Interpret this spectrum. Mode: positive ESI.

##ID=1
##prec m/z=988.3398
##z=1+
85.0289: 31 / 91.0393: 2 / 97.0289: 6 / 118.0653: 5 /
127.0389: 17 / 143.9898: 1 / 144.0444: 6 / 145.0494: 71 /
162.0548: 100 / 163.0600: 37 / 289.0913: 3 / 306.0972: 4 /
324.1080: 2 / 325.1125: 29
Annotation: Likely formula C21H27NO12 ([2M+NH4]+, ion C42H58N3O24+). Class: Indoles and derivatives. Another ion of the same compound would help confirm this. Observed at 3.8 min.
Fragment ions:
- 325.1125: C12H21O10+
- 306.0972: C15H16NO6+
- 162.0548: C9H8NO2+
- 145.0494: C6H9O4+
- 144.0444: C9H6NO+
- 127.0389: C6H7O3+
- 118.0653: C8H8N+
- 97.0289: C5H5O2+
- 85.0289: C4H5O2+

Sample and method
Organism or sample type: Satureja montana
MS platform: Orbitrap Fusion
Material: flower
Setting: botanical garden, adult live plants
Study: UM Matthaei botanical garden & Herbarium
Keywords: Plant peptides
